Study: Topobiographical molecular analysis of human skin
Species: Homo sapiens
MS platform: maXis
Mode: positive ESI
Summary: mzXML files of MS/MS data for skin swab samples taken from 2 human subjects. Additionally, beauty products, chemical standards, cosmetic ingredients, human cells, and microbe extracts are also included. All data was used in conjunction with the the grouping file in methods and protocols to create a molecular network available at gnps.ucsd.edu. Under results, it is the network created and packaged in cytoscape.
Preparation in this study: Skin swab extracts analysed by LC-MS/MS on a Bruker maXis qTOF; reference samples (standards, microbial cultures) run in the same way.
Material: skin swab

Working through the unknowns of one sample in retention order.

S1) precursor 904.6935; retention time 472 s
96.094	75
117.083	97
137.094	104	C9H13O+
145.101	82	C11H13+
157.102	97	C12H13+
159.114	86	C12H15+
173.159	89
185.876	101
231.199	86
297.194	86
337.115	89
345.228	116
361.233	93	C22H33O4+
381.210	75	C17H33O9+
383.201	108
389.191	89
483.393	86	C36H51+
486.330	101
498.343	93
562.505	86	C32H68NO6+
887.661	175	C46H95O15+ loss of NH3
904.688	999	precursor
-> Ion formula probably C46H98NO15+. Another ion of the same compound would help confirm this. Estimated probability 0.67.

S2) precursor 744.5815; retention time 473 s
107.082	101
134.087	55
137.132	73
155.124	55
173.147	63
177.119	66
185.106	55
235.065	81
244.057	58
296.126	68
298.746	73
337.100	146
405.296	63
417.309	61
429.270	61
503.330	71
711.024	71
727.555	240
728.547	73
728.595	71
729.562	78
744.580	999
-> Composition C38H82NO12+; not identified further. A better scan would help confirm this.

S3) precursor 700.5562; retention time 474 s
123.084	21
133.087	49
177.115	76
187.149	24	C14H19+
221.135	30	C10H21O5+
253.127	23	C10H21O7+
265.158	37	C19H21O+
272.087	26
283.261	32	C18H35O2+
309.187	35
313.310	35	C20H41O2+
314.316	36
357.338	34
389.226	22
397.294	22
455.368	33
683.530	229	C36H75O11+ loss of NH3
683.632	25
684.533	102
685.526	26
686.527	28
700.558	999	precursor
-> Ion formula probably C36H78NO11+. A better scan would help confirm this. Estimated probability 0.80.

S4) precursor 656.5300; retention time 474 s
89.058	22
116.087	20
133.086	20
134.089	29
141.114	22
177.109	30
221.138	74
225.260	21
226.261	20
231.128	27
313.311	48	C20H41O2+
314.308	30
357.334	58	C22H45O3+
358.334	29	C21H44NO3+
387.287	36
415.248	43	C18H39O10+
595.470	22	C32H67O9+ loss of C2H7NO
639.506	260	C34H71O10+ loss of NH3
640.514	109
654.434	31
654.530	22
656.531	999	precursor
-> Ion formula probably C34H74NO10+. Another ion of the same compound would help confirm this. Estimated probability 0.89.

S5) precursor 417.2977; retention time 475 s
105.032	55
109.096	17
123.042	14
135.111	13
145.124	13
149.059	218	C9H9O2+
150.061	17
185.058	13
187.155	13
191.176	14
253.217	150	C16H29O2+ loss of C8H13NaO2
254.221	31
276.166	13
315.145	14
323.313	14
353.320	32
397.262	14
399.335	24
414.391	17
414.969	13
415.431	13
417.297	999	precursor
-> Ion formula probably C24H42NaO4+. Another ion of the same compound would help confirm this. Estimated probability 0.86.

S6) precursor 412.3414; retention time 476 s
95.086	94	C7H11+
97.065	207	C6H9O+
107.087	46
117.070	41	C9H9+
123.081	182	C8H11O+
124.084	39
141.091	999	C8H13O2+
142.093	114
143.096	53
159.100	52	C8H15O3+
235.205	52	C16H27O+ loss of C8H19NO3
237.220	150	C16H29O+ loss of C8H17NO3
255.232	45	C16H31O2+ loss of C8H15NO2
313.291	40
347.186	46
377.307	173	C24H41O3+ loss of H2O + NH3
378.307	77
395.312	110	C24H43O4+ loss of NH3
395.366	112
396.318	40
396.366	47
409.289	45
-> Ion formula probably C24H46NO4+. A better scan would help confirm this. Estimated probability 0.86.

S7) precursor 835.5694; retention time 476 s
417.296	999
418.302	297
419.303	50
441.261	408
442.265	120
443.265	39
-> Ion formula probably C42H84NaO14+. Another ion of the same compound would help confirm this. Estimated probability 0.51.

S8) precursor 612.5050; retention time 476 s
117.088	24
133.086	98
167.178	24	C12H23+
177.111	65
221.139	45
222.151	29
225.256	33	C16H33+
265.167	31
269.283	26	C18H37O+
295.189	22
313.309	72	C20H41O2+
314.316	23
353.217	24
357.335	45
358.339	24
371.228	92	C16H35O9+
552.463	26
595.479	579	C32H67O9+ loss of NH3
596.480	250
597.481	66
598.485	22
612.502	999	precursor
-> [M+NH4]+ of C32H66O9; a weak lead is CCCCCCCCCCCCCCCCOCCOCCOCCOCCOCCOCCOCCOCCO or something close to it. Estimated probability 0.50.
Possible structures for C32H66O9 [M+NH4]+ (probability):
CCCCCCCCCCCCCCCCOCCOCCOCCOCCOCCOCCOCCOCCO: 0.50
none of these: 0.50

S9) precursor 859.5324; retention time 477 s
165.091	74	C10H13O2+
171.970	92
209.049	99
210.047	78
215.168	74
216.983	81
217.112	74
228.133	95
268.295	88
305.172	81
430.260	99
441.260	999
441.342	81
442.264	455
443.264	106
453.342	88
463.268	99
485.247	141
516.361	78
543.401	81
549.243	85
857.521	102
-> C50H76NaO10+; most likely C25H38O5 as [2M+Na]+. No structure assigned. Another ion of the same compound would help confirm this. Estimated probability 0.76.

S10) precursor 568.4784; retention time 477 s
133.086	133
177.111	133
221.139	58
225.257	55	C16H33+
239.148	36
266.166	35
283.182	41
309.189	56	C14H29O7+
313.311	106
314.310	32
327.203	192	C14H31O8+
328.205	58
357.333	91
358.332	33
507.422	38
551.453	999	C30H63O8+ loss of NH3
552.456	355
553.460	103
565.518	33
568.476	958	precursor
-> [M+NH4]+ of C30H62O8; a weak lead is CCCCCCCCCCCCCCCCOCCOCCOCCOCCOCCOCCOCCO or something close to it. Class: Organooxygen compounds. Estimated probability 0.50.
Possible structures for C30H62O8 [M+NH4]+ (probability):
CCCCCCCCCCCCCCCCOCCOCCOCCOCCOCCOCCOCCO: 0.50
CCCCCCCCC(CCCCCC)COCCOCCOCCOCCOCCOCCOCCO: 0.04
none of these: 0.46

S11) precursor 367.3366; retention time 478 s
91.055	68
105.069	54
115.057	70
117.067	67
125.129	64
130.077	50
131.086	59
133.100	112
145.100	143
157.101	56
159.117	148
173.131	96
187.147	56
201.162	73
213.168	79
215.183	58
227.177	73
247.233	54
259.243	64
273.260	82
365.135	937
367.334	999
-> Ion formula probably C27H43+. A better scan would help confirm this.

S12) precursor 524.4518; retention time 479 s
113.132	36
125.134	32
133.086	136
177.112	71
195.123	33
221.139	44
225.262	35
265.167	72
269.279	30
283.175	291	C12H27O7+
313.312	84
314.316	42
357.332	53
419.371	46	C24H51O5+ loss of C4H11NO2
507.424	999	C28H59O7+ loss of NH3
508.428	294
509.427	94
521.403	31
524.452	423	precursor
-> [M+NH4]+ of C28H58O7; a weak lead is CCCCCCCCCCCCCCCCOCCOCCOCCOCCOCCOCCO or something close to it. Class: Organooxygen compounds. Estimated probability 0.50.
Possible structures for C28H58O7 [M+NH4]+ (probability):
CCCCCCCCCCCCCCCCOCCOCCOCCOCCOCCOCCO: 0.50
none of these: 0.50

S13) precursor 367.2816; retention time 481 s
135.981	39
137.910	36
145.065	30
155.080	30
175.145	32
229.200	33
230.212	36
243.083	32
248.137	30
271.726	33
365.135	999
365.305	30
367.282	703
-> Composition C20H40NaO4+; not identified further. Another ion of the same compound would help confirm this.

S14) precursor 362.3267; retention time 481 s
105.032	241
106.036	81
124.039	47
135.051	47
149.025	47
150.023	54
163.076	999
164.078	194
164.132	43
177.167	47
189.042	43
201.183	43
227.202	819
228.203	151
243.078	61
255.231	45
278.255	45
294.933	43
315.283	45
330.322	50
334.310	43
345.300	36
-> Composition C20H44NO4+; not identified further.

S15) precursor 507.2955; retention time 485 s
105.075	50
111.082	48
115.050	61
125.095	53	C8H13O+
149.012	53
195.129	53
211.098	48
225.152	55
237.220	79
241.214	50	C15H29O2+
251.163	57
257.192	50	C15H29OS+
283.187	55	C14H28NaO4+
384.239	83
407.375	68
423.163	72
427.339	999	C23H48NaO5+ loss of SO3
428.343	243
429.338	92
455.363	59
459.190	64
505.347	131
-> [M+Na]+ of C23H48O8S; a weak lead is CCCCCCCCCCCCCCCOCCOCCOCCOCCOS(=O)(=O)O or something close to it. Class: Organic sulfuric acids and derivatives. A better scan would help confirm this. Estimated probability 0.61.
Possible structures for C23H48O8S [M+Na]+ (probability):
CCCCCCCCCCCCCCCOCCOCCOCCOCCOS(=O)(=O)O: 0.61
none of these: 0.39

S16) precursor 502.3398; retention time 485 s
95.094	45
111.078	43
141.114	41
177.117	40
181.057	38
188.037	38
195.124	105
209.116	55	C12H17O3+
227.124	76	C12H19O4+
239.236	40
295.178	41
323.263	45
405.357	999	C23H49O5+ loss of H3NO3S
406.362	211
407.360	129
422.387	83
459.323	256
460.325	110
465.369	57
466.360	50
499.491	76
500.384	57
-> [M+NH4]+ of C23H48O8S; a weak lead is CCCCCCCCCCCCCCCOCCOCCOCCOCCOS(=O)(=O)O or something close to it. A better scan would help confirm this. Estimated probability 0.61.
Possible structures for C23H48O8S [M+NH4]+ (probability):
CCCCCCCCCCCCCCCOCCOCCOCCOCCOS(=O)(=O)O: 0.61
none of these: 0.39

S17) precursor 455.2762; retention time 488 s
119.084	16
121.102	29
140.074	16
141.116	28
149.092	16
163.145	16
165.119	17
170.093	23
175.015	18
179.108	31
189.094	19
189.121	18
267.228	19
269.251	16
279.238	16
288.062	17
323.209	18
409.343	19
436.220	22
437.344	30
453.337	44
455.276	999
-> Ion formula probably C26H40NaO5+. Another ion of the same compound would help confirm this.

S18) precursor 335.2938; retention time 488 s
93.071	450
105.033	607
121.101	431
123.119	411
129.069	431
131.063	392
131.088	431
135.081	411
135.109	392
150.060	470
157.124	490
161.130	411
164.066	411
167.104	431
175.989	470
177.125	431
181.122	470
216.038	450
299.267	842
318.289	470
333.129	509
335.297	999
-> Ion formula probably C22H39O2+.

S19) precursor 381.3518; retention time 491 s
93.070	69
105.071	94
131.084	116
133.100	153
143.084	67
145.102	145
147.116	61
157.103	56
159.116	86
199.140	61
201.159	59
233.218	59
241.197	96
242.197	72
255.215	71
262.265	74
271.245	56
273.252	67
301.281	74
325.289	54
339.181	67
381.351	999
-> Ion formula probably C28H45+.

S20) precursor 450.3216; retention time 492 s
105.034	167	C7H5O+
121.065	49	C8H9O+
133.087	47
141.093	59
148.910	54
149.058	999	C9H9O2+
171.142	54
178.113	59
191.018	54
195.123	73	C8H19O5+
205.109	68
211.100	85
238.725	61
267.232	759	C17H31O2+ loss of C9H13NO3
268.236	92
277.075	49
305.238	54
359.252	54	C23H35O3+ loss of C3H9NO2
381.358	59
404.824	61
431.358	54
433.347	71
-> C26H44NO5+; most likely C26H40O5 as [M+NH4]+. No structure assigned. Estimated probability 0.80.

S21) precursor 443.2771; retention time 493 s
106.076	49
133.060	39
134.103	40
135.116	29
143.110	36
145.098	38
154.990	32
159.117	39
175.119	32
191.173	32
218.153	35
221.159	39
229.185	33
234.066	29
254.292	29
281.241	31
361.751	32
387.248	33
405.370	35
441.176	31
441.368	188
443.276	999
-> Composition C25H40NaO5+; not identified further. Another ion of the same compound would help confirm this.

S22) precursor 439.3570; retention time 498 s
105.032	201	C7H5O+
106.037	52
107.085	28
123.117	25
149.059	507	C9H9O2+
149.095	43	C10H13O+
150.065	90
163.111	31
241.217	58	C15H29O2+ loss of C15H18
242.217	43
255.231	835	C16H31O2+ loss of C14H16
256.236	167
257.240	40
301.221	27
439.358	999	precursor
-> Ion formula probably C30H47O2+. A better scan would help confirm this. Estimated probability 0.78.
